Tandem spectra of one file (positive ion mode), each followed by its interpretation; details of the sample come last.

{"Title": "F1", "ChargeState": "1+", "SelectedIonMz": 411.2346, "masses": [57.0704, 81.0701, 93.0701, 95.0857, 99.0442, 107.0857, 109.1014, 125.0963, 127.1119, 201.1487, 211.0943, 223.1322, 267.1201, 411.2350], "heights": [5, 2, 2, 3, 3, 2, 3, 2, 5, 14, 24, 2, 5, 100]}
Tentative composition C20H36NaO7+. RT = 5.0 min.
Peak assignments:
- 57.0704 C4H9+
- 81.0701 C6H9+
- 93.0701 C7H9+
- 95.0857 C7H11+
- 99.0442 C5H7O2+
- 107.0857 C8H11+
- 109.1014 C8H13+
- 127.1119 C8H15O+
- 201.1487 C11H21O3+
- 211.0943 C9H16NaO4+
- 223.1322 C13H19O3+
- 267.1201 C12H20NaO5+
- 411.2350 C20H36NaO7+ precursor

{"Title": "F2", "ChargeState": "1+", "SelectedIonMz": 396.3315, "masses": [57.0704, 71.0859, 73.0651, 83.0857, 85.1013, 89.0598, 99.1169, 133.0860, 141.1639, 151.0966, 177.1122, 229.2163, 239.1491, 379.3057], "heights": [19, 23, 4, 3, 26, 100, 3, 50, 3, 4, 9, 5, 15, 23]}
Tentatively 2-[2-[2-[2-(2-decoxyethoxy)ethoxy]ethoxy]ethoxy]ethanol, CCCCCCCCCCOCCOCCOCCOCCOCCO or a related isomer (C20H42O6, [M+NH4]+). Likely class: Organooxygen compounds. Estimated probability 0.53. RT = 5.2 min.
Peak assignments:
- 57.0704 C4H9+
- 71.0859 C5H11+
- 85.1013 C6H13+
- 89.0598 C4H9O2+
- 177.1122 C8H17O4+
- 239.1491 C10H23O6+
- 379.3057 C20H43O6+
Candidates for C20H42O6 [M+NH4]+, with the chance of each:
- 2-[2-[2-[2-(2-decoxyethoxy)ethoxy]ethoxy]ethoxy]ethanol, CCCCCCCCCCOCCOCCOCCOCCOCCO (0.53)
- CCCCC(C)CCCCOCCOCCOCCOCCOCCO (0.06)
- CCCCCCC(C)CCOCCOCCOCCOCCOCCO (0.05)
- CC(C)CCCCCCCOCCOCCOCCOCCOCCO (0.04)
- CCCCCC(C)CCCOCCOCCOCCOCCOCCO (0.04)
- none of these (0.28)

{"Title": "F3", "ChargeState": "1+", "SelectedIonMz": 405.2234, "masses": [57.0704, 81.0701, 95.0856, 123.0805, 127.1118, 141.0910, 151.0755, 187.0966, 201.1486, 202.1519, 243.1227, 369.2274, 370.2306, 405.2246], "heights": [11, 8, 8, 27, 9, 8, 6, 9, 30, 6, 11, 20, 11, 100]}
Tentative composition C21H34NaO6+. This ion alone may not settle the call. Estimated probability 0.60. RT = 5.0 min.
Peak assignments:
- 57.0704 C4H9+
- 81.0701 C6H9+
- 95.0856 C7H11+
- 127.1118 C8H15O+
- 141.0910 C8H13O2+
- 151.0755 C9H11O2+
- 187.0966 C9H15O4+
- 201.1486 C11H21O3+
- 243.1227 C12H19O5+
- 369.2274 C20H33O6+
- 405.2246 C21H34NaO6+ precursor

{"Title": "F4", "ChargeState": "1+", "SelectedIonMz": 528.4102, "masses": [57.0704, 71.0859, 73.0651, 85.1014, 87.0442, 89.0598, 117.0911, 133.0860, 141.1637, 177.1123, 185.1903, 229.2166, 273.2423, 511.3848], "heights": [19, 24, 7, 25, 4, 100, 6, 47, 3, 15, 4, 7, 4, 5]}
Likely CCCCCCCCCCOCCOCCOCCOCCOCCOCCOCCOCCO or a close isomer (C26H54O9, [M+NH4]+). Likely class: Organooxygen compounds. Estimated probability 0.71. RT = 5.2 min.
Peak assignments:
- 57.0704 C4H9+
- 71.0859 C5H11+
- 73.0651 C4H9O+
- 85.1014 C6H13+
- 87.0442 C4H7O2+
- 89.0598 C4H9O2+
- 117.0911 C6H13O2+
- 177.1123 C8H17O4+
- 229.2166 C14H29O2+
- 511.3848 C26H55O9+
Candidates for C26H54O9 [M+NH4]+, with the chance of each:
- CCCCCCCCCCOCCOCCOCCOCCOCCOCCOCCOCCO (0.71)
- none of these (0.29)

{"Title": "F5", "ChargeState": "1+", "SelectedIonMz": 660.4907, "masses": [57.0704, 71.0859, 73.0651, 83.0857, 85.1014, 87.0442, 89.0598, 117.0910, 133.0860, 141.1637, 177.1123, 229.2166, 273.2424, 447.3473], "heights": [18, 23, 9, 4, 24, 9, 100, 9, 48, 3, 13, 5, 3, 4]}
Tentatively CCCCCCCCCCOCCOCCOCCOCCOCCOCCOCCOCCOCCOCCOCCO or a related isomer (C32H66O12, [M+NH4]+). Likely class: Organooxygen compounds. Estimated probability 0.61. RT = 5.2 min.
Peak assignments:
- 57.0704 C4H9+
- 71.0859 C5H11+
- 73.0651 C4H9O+
- 85.1014 C6H13+
- 87.0442 C4H7O2+
- 89.0598 C4H9O2+
- 117.0910 C6H13O2+
- 177.1123 C8H17O4+
- 229.2166 C14H29O2+
Candidates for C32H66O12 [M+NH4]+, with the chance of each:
- CCCCCCCCCCOCCOCCOCCOCCOCCOCCOCCOCCOCCOCCOCCO (0.61)
- none of these (0.39)

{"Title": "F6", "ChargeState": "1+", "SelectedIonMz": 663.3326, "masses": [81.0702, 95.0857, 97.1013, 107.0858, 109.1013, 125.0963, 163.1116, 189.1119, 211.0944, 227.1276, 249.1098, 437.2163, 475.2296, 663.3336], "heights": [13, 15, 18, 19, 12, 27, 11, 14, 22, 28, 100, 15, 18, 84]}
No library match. No formula scored well. Fragments with one fitting formula: 109.1013 C8H13+, 107.0858 C8H11+, 97.1013 C7H13+, 95.0857 C7H11+, 81.0702 C6H9+. RT = 5.0 min

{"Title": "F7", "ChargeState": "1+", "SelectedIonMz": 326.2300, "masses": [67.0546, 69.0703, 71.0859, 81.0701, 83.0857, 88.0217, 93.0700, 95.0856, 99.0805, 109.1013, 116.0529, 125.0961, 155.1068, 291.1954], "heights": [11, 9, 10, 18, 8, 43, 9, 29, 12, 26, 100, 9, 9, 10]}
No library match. No formula scored well. Fragments with one fitting formula: 109.1013 C8H13+, 95.0856 C7H11+, 93.0700 C7H9+, 83.0857 C6H11+, 81.0701 C6H9+, 71.0859 C5H11+, 69.0703 C5H9+, 67.0546 C5H7+. RT = 5.0 min

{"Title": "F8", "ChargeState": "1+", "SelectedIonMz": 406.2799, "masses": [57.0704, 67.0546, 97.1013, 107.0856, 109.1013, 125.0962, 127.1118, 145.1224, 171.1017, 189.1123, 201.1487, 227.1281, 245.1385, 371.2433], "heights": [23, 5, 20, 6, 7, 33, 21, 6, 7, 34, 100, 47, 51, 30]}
Tentative composition C20H40NO7+. RT = 5.0 min.
Peak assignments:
- 57.0704 C4H9+
- 67.0546 C5H7+
- 97.1013 C7H13+
- 107.0856 C8H11+
- 109.1013 C8H13+
- 127.1118 C8H15O+
- 145.1224 C8H17O2+
- 171.1017 C9H15O3+
- 189.1123 C9H17O4+
- 201.1487 C11H21O3+
- 245.1385 C12H21O5+
- 371.2433 C20H35O6+

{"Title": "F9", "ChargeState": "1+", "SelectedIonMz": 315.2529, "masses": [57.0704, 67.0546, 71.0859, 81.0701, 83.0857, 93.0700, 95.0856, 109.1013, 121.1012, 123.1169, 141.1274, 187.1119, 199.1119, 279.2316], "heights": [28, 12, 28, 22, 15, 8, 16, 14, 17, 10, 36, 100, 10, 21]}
Likely formula C18H34O4 ([M+H]+, ion C18H35O4+). Estimated probability 0.97. RT = 5.1 min.
Peak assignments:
- 57.0704 C4H9+
- 67.0546 C5H7+
- 71.0859 C5H11+
- 81.0701 C6H9+
- 83.0857 C6H11+
- 93.0700 C7H9+
- 95.0856 C7H11+
- 109.1013 C8H13+
- 123.1169 C9H15+
- 141.1274 C9H17O+
- 279.2316 C18H31O2+

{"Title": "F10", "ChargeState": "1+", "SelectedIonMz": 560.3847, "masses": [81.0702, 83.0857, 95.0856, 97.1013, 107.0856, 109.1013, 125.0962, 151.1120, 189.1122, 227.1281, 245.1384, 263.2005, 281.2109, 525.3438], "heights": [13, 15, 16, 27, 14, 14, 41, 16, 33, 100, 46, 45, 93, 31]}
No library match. No formula scored well. Fragments with one fitting formula: 151.1120 C10H15O+, 109.1013 C8H13+, 107.0856 C8H11+, 97.1013 C7H13+, 95.0856 C7H11+, 83.0857 C6H11+, 81.0702 C6H9+. RT = 5.2 min

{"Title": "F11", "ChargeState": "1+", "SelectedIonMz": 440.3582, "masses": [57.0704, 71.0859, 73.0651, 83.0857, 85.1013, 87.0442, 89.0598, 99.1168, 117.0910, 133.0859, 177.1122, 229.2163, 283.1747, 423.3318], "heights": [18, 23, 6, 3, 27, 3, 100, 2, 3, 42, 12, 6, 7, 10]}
Tentatively CCCCCCCCCCOCCOCCOCCOCCOCCOCCO or a related isomer (C22H46O7, [M+NH4]+). Likely class: Organooxygen compounds. Estimated probability 0.64. RT = 5.2 min.
Peak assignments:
- 57.0704 C4H9+
- 71.0859 C5H11+
- 73.0651 C4H9O+
- 85.1013 C6H13+
- 89.0598 C4H9O2+
- 177.1122 C8H17O4+
- 229.2163 C14H29O2+
- 283.1747 C12H27O7+
- 423.3318 C22H47O7+
Candidates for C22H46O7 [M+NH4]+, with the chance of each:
- CCCCCCCCCCOCCOCCOCCOCCOCCOCCO (0.64)
- CC(C)CCCCCCCOCCOCCOCCOCCOCCOCCO (0.06)
- none of these (0.30)

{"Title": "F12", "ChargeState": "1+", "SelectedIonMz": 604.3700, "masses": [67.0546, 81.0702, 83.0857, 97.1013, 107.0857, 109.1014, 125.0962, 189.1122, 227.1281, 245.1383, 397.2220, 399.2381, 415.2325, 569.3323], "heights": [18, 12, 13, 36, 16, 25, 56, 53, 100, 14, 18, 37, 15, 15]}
Tentative composition C30H54NO11+. RT = 5.0 min.
Peak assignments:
- 67.0546 C5H7+
- 81.0702 C6H9+
- 83.0857 C6H11+
- 97.1013 C7H13+
- 107.0857 C8H11+
- 109.1014 C8H13+
- 189.1122 C9H17O4+
- 227.1281 C12H19O4+
- 245.1383 C12H21O5+
- 397.2220 C21H33O7+
- 399.2381 C21H35O7+
- 415.2325 C21H35O8+
- 569.3323 C30H49O10+

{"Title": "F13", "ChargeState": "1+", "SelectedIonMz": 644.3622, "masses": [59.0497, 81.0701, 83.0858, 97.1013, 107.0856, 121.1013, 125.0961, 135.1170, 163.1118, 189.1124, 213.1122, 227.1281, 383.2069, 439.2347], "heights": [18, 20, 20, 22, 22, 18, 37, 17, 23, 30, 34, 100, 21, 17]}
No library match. Tentative formulas, best first: C32H54NO12+ (score 0.19, explains 100%). Fragments with one fitting formula: 135.1170 C10H15+, 107.0856 C8H11+, 97.1013 C7H13+, 83.0858 C6H11+, 81.0701 C6H9+, 59.0497 C3H7O+. RT = 5.0 min

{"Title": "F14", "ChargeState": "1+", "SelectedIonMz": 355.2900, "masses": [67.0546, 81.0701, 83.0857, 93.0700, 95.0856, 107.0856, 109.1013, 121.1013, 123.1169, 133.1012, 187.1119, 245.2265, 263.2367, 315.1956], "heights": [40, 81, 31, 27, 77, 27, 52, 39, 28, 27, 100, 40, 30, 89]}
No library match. No formula scored well. Fragments with one fitting formula: 123.1169 C9H15+, 109.1013 C8H13+, 107.0856 C8H11+, 95.0856 C7H11+, 93.0700 C7H9+, 83.0857 C6H11+, 81.0701 C6H9+, 67.0546 C5H7+. RT = 5.1 min

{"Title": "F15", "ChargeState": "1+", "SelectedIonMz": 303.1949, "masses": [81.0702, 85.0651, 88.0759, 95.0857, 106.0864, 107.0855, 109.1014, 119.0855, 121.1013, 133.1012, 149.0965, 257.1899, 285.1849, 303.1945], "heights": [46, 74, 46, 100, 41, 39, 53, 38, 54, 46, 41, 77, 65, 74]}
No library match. No formula scored well. Losses from the precursor: H2O to 285.1849, CH2O2 to 257.1899. Fragments with one fitting formula: 149.0965 C10H13O+, 119.0855 C9H11+, 109.1014 C8H13+, 107.0855 C8H11+, 95.0857 C7H11+, 88.0759 C4H10NO+, 85.0651 C5H9O+, 81.0702 C6H9+. RT = 4.9 min

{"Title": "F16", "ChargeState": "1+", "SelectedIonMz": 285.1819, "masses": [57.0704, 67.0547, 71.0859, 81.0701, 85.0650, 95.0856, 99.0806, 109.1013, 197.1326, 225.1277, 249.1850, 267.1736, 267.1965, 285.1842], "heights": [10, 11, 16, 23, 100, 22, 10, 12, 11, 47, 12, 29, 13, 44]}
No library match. No formula scored well. Fragments with one fitting formula: 109.1013 C8H13+, 99.0806 C6H11O+, 95.0856 C7H11+, 85.0650 C5H9O+, 81.0701 C6H9+, 71.0859 C5H11+, 67.0547 C5H7+, 57.0704 C4H9+. RT = 5.0 min

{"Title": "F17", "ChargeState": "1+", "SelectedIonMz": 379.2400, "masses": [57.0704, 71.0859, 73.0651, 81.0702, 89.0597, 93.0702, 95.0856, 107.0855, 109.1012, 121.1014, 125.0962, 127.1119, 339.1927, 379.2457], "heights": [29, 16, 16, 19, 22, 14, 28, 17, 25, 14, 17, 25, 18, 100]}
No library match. No formula scored well. Fragments with one fitting formula: 109.1012 C8H13+, 107.0855 C8H11+, 95.0856 C7H11+, 93.0702 C7H9+, 89.0597 C4H9O2+, 81.0702 C6H9+, 73.0651 C4H9O+, 71.0859 C5H11+, 57.0704 C4H9+. Commonly read as 89.0597 (polyethylene glycol unit), though other structures fit. RT = 5.1 min

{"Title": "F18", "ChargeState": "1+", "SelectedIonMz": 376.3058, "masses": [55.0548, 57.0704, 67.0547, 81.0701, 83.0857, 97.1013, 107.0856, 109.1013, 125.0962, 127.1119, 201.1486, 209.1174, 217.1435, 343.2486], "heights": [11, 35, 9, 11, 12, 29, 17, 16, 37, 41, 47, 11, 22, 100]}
Likely formula C20H38O5 ([M+NH4]+, ion C20H42NO5+). Estimated probability 0.77. RT = 5.0 min.
Peak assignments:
- 55.0548 C4H7+
- 57.0704 C4H9+
- 67.0547 C5H7+
- 81.0701 C6H9+
- 83.0857 C6H11+
- 97.1013 C7H13+
- 107.0856 C8H11+
- 109.1013 C8H13+
- 127.1119 C8H15O+
- 201.1486 C11H21O3+
- 217.1435 C11H21O4+

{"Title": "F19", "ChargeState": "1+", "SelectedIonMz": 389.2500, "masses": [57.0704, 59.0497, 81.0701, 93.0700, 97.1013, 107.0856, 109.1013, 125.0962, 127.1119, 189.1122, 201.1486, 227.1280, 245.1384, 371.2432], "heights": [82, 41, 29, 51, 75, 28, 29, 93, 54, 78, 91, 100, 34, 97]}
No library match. No formula scored well. Fragments with one fitting formula: 109.1013 C8H13+, 107.0856 C8H11+, 97.1013 C7H13+, 93.0700 C7H9+, 81.0701 C6H9+, 59.0497 C3H7O+, 57.0704 C4H9+. RT = 5.0 min

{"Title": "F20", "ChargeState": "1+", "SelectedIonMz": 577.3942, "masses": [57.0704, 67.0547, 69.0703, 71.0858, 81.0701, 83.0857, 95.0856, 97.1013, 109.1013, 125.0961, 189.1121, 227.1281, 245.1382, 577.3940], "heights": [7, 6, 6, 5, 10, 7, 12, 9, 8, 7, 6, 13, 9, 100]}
Likely formula C28H58O10 ([M+Na]+, ion C28H58NaO10+). This ion alone may not settle the call. Estimated probability 0.73. RT = 5.2 min.
Peak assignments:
- 57.0704 C4H9+
- 67.0547 C5H7+
- 69.0703 C5H9+
- 71.0858 C5H11+
- 81.0701 C6H9+
- 83.0857 C6H11+
- 95.0856 C7H11+
- 97.1013 C7H13+
- 109.1013 C8H13+
- 189.1121 C9H17O4+
- 227.1281 C12H19O4+
- 245.1382 C12H21O5+
- 577.3940 C28H58NaO10+ precursor

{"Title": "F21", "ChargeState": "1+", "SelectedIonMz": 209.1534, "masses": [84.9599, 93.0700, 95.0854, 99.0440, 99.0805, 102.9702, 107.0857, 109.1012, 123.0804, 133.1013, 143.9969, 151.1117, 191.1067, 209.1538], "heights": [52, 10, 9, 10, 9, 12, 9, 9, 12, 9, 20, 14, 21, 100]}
Likely formula C13H20O2 ([M+H]+, ion C13H21O2+). Estimated probability 0.79. RT = 4.9 min.
Peak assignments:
- 93.0700 C7H9+
- 95.0854 C7H11+
- 99.0440 C5H7O2+
- 99.0805 C6H11O+
- 107.0857 C8H11+
- 109.1012 C8H13+
- 151.1117 C10H15O+
- 209.1538 C13H21O2+ precursor
Candidates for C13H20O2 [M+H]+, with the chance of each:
- CC(=O)C=CC12OC1(C)CCCC2(C)C (0.10)
- CC(=O)C=CC1C(C)=CC(O)CC1(C)C (0.06)
- none of these (0.84)

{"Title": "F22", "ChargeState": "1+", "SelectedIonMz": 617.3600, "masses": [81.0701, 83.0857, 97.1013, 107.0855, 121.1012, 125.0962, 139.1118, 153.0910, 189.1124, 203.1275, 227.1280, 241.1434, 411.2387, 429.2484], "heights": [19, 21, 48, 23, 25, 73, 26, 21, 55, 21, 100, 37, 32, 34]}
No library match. No formula scored well. Fragments with one fitting formula: 107.0855 C8H11+, 97.1013 C7H13+, 83.0857 C6H11+, 81.0701 C6H9+. RT = 5.0 min

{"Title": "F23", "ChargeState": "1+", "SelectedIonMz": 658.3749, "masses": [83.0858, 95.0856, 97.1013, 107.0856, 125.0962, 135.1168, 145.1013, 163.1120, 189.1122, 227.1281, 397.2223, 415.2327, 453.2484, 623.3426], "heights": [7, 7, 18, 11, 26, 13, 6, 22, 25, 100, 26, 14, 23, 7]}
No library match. No formula scored well. Fragments with one fitting formula: 145.1013 C11H13+, 135.1168 C10H15+, 107.0856 C8H11+, 97.1013 C7H13+, 95.0856 C7H11+, 83.0858 C6H11+. RT = 5.0 min

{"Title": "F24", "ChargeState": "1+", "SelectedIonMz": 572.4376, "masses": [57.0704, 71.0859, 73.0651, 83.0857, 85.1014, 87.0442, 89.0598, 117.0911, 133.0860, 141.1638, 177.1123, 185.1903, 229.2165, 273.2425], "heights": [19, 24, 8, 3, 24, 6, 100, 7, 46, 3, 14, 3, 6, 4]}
Tentatively CCCCCCCCCCOCCOCCOCCOCCOCCOCCOCCOCCOCCO or a related isomer (C28H58O10, [M+NH4]+). Likely class: Organooxygen compounds. Estimated probability 0.54. RT = 5.2 min.
Peak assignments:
- 57.0704 C4H9+
- 71.0859 C5H11+
- 73.0651 C4H9O+
- 85.1014 C6H13+
- 87.0442 C4H7O2+
- 89.0598 C4H9O2+
- 117.0911 C6H13O2+
- 177.1123 C8H17O4+
- 229.2165 C14H29O2+
Candidates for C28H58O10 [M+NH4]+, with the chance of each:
- CCCCCCCCCCOCCOCCOCCOCCOCCOCCOCCOCCOCCO (0.54)
- CC(C)CCCCCCCOCCOCCOCCOCCOCCOCCOCCOCCOCCO (0.04)
- none of these (0.42)

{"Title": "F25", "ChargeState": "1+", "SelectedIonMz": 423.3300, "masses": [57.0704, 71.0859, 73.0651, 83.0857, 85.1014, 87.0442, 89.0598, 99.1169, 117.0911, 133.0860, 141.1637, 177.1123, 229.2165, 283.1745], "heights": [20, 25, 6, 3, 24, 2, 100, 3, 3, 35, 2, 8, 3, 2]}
Tentatively CCCCCCCCCCOCCOCCOCCOCCOCCOCCO or a related isomer (C22H46O7, [M+H]+). Likely class: Organooxygen compounds. Estimated probability 0.60. RT = 5.2 min.
Peak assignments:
- 57.0704 C4H9+
- 71.0859 C5H11+
- 73.0651 C4H9O+
- 85.1014 C6H13+
- 89.0598 C4H9O2+
- 177.1123 C8H17O4+
Candidates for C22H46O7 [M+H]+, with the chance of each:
- CCCCCCCCCCOCCOCCOCCOCCOCCOCCO (0.60)
- none of these (0.40)

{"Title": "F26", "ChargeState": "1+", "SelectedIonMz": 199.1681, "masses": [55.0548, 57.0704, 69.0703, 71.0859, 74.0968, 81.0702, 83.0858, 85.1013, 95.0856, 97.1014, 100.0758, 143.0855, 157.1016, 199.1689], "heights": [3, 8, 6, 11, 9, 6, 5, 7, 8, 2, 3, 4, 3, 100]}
Likely formula C12H22O2 ([M+H]+, ion C12H23O2+). Estimated probability 0.75. RT = 5.1 min.
Peak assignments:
- 55.0548 C4H7+
- 57.0704 C4H9+
- 69.0703 C5H9+
- 71.0859 C5H11+
- 81.0702 C6H9+
- 83.0858 C6H11+
- 85.1013 C6H13+
- 95.0856 C7H11+
- 97.1014 C7H13+
- 199.1689 C12H23O2+ precursor

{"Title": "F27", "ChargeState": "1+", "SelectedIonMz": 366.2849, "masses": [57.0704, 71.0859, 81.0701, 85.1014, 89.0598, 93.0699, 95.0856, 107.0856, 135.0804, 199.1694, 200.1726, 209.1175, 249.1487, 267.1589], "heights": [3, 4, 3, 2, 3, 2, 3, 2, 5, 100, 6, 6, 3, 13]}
Tentatively 2-[2-[2-(2-hydroxyethoxy)ethoxy]ethoxy]ethyl decanoate, CCCCCCCCCC(=O)OCCOCCOCCOCCO or a related isomer (C18H36O6, [M+NH4]+). Likely class: Fatty Acyls. Estimated probability 0.51. RT = 5.1 min.
Peak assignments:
- 135.0804 C9H11O+
- 199.1694 C12H23O2+
Candidates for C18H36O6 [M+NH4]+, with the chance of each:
- 2-[2-[2-(2-hydroxyethoxy)ethoxy]ethoxy]ethyl decanoate, CCCCCCCCCC(=O)OCCOCCOCCOCCO (0.35)
- none of these (0.65)

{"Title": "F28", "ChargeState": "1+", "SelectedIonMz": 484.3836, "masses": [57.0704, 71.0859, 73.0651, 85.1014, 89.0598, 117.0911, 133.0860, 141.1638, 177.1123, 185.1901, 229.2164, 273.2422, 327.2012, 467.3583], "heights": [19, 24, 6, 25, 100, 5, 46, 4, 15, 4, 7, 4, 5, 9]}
Tentatively CCCCCCCCCCOCCOCCOCCOCCOCCOCCOCCO or a related isomer (C24H50O8, [M+NH4]+). Likely class: Organooxygen compounds. Estimated probability 0.68. RT = 5.2 min.
Peak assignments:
- 57.0704 C4H9+
- 71.0859 C5H11+
- 73.0651 C4H9O+
- 85.1014 C6H13+
- 89.0598 C4H9O2+
- 117.0911 C6H13O2+
- 177.1123 C8H17O4+
- 229.2164 C14H29O2+
- 327.2012 C14H31O8+
- 467.3583 C24H51O8+
Candidates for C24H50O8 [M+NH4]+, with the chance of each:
- CCCCCCCCCCOCCOCCOCCOCCOCCOCCOCCO (0.68)
- none of these (0.32)

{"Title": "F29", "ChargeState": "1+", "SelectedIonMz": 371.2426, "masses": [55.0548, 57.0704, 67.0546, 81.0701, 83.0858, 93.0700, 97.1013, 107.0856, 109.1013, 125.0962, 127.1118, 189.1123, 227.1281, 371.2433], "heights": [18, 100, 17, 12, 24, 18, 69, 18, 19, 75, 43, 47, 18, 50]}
Tentative composition C20H35O6+. Estimated probability 0.88. RT = 5.0 min.
Peak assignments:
- 55.0548 C4H7+
- 57.0704 C4H9+
- 67.0546 C5H7+
- 81.0701 C6H9+
- 83.0858 C6H11+
- 93.0700 C7H9+
- 97.1013 C7H13+
- 107.0856 C8H11+
- 109.1013 C8H13+
- 127.1118 C8H15O+
- 189.1123 C9H17O4+
- 227.1281 C12H19O4+
- 371.2433 C20H35O6+ precursor

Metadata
Source: Homo sapiens
Mass spectrometer: Q Exactive
Method: C18 positive ESI, Q Exactive
Extract: ethanol-water (9:1)
Material: arm skin
Clinical group: healthy
Title: Amerindians UrbanizationGradient
Repository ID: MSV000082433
